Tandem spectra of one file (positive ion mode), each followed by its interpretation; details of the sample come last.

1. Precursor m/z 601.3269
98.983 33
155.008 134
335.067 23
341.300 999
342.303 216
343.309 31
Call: Likely the lipid LPI 18:0 (C27H53O12P, [M+H]+). Observed at 388 s.

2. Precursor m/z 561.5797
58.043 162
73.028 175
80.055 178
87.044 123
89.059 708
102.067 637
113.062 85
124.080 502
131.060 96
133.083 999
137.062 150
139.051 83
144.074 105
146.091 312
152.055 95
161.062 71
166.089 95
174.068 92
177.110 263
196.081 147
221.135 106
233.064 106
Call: By mass alone: 89.059 C4H9O2+, 87.044 C4H7O2+, 73.028 C3H5O2+. Observed at 298 s.

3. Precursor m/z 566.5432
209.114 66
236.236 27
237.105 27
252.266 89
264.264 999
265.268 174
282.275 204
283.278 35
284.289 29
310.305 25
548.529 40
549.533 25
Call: Tentative composition C36H72NO3+. This scan alone may not settle the call. Much of the strong signal is not assigned to this ion. Observed at 592 s.

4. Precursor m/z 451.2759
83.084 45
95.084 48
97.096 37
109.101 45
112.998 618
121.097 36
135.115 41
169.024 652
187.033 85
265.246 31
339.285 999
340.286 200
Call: Tentative composition C22H44O7P+. This scan alone may not settle the call. Observed at 411 s.
Chance of each structure for C22H43O7P [M+H]+: CCCCCCCCC=CCCCCCCCC(=O)OCC(O)COP(=O)(O)OC 40%; CCCCCCCCC=CCCCCCCCC(=O)OC(CO)COP(=O)(O)OC 5%; not listed 55%

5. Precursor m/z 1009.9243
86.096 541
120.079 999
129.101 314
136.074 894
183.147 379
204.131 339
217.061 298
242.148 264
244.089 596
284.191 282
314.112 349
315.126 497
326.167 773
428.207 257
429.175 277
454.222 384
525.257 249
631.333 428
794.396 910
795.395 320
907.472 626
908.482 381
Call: By mass alone: 86.096 C5H12N+. Observed at 312 s.

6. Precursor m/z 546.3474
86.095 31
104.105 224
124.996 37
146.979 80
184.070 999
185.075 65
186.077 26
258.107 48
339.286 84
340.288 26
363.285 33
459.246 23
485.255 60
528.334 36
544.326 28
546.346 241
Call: The ion is C28H53NO7P+. This scan alone may not settle the call. Observed at 375 s.

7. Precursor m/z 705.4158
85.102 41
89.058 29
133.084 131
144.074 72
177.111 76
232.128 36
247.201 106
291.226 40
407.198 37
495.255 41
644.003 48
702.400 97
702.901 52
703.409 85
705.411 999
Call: By mass alone: 89.058 C4H9O2+, 85.102 C6H13+. Observed at 393 s.

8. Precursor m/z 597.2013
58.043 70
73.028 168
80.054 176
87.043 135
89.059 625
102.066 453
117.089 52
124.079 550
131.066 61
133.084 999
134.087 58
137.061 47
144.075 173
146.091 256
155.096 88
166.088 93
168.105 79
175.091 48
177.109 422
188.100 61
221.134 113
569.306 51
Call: By mass alone: 144.075 C5H10N3O2+, 89.059 C4H9O2+, 87.043 C4H7O2+, 73.028 C3H5O2+. Observed at 295 s.

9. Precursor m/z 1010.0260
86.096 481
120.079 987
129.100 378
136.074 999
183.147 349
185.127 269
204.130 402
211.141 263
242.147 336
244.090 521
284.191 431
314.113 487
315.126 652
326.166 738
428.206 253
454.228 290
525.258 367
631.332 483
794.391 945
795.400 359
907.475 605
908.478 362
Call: By mass alone: 86.096 C5H12N+. Observed at 310 s.

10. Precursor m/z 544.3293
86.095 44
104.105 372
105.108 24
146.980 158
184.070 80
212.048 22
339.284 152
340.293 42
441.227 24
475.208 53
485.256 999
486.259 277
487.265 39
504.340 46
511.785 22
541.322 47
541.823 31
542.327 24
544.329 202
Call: The ion is C26H52NNaO7P+. Observed at 380 s.

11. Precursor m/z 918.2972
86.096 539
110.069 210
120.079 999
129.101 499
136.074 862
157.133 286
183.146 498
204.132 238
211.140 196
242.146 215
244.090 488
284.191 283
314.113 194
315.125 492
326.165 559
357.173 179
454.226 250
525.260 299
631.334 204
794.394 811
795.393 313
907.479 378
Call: By mass alone: 86.096 C5H12N+. Observed at 311 s.

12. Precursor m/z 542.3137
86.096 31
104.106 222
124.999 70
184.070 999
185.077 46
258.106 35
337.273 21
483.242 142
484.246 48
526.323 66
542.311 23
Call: Tentative composition C26H50NNaO7P+. Likely class: Glycerophospholipids. Observed at 364 s.

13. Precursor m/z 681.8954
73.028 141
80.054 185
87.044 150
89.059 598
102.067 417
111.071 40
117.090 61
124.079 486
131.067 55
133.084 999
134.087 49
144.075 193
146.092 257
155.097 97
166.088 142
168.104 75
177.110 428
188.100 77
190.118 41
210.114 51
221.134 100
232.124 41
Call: By mass alone: 89.059 C4H9O2+, 87.044 C4H7O2+, 73.028 C3H5O2+. Observed at 295 s.

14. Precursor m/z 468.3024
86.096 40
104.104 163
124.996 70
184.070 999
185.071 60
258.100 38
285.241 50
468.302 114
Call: The ion is C22H47NO7P+. Likely class: Glycerophospholipids. This scan alone may not settle the call. Observed at 342 s.

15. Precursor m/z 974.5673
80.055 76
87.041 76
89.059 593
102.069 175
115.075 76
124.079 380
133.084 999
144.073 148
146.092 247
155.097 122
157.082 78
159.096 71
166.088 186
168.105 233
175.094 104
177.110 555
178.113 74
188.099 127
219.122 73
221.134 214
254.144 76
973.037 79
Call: By mass alone: 89.059 C4H9O2+. Observed at 294 s.

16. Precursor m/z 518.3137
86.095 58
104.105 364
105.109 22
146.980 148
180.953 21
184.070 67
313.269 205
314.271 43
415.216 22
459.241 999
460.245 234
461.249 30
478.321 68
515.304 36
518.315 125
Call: Losses from the precursor: C3H9N to 459.241. By mass alone: 104.105 C5H14NO+, 86.095 C5H12N+. Observed at 372 s.

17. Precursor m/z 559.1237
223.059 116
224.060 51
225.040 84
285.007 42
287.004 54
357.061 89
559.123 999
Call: Likely siloxane background ion. This scan alone may not settle the call. Observed at 496 s.

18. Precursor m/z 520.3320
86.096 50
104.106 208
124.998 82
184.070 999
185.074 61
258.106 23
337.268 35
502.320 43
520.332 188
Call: The ion is C26H51NO7P+. Observed at 363 s.

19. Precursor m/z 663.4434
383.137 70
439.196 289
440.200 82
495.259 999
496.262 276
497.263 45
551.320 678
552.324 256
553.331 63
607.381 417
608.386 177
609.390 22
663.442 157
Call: Formula candidates: C38H63O9+ 0.16; C36H64NaO9+ 0.12. Losses from the precursor: C4H8 to 607.381. Observed at 626 s.

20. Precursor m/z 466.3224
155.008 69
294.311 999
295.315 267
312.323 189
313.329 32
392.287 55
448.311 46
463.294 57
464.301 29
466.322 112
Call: Tentative composition C23H49NO6P+. This scan alone may not settle the call. Observed at 406 s.

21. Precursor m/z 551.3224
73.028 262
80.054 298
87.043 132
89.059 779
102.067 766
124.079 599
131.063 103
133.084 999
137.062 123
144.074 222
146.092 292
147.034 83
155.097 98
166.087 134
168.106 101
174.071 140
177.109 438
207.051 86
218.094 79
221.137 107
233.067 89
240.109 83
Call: By mass alone: 89.059 C4H9O2+, 87.043 C4H7O2+, 73.028 C3H5O2+. Observed at 297 s.

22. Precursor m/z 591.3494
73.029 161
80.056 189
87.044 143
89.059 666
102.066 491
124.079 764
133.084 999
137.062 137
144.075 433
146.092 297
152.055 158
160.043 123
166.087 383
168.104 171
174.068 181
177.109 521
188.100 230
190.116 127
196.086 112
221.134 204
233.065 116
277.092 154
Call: By mass alone: 89.059 C4H9O2+, 87.044 C4H7O2+, 73.029 C3H5O2+. Observed at 298 s.

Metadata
Organism: Homo sapiens
Mass spectrometer: impact
Material: intestinal biopsy
Clinical group: inflammatory bowel disease
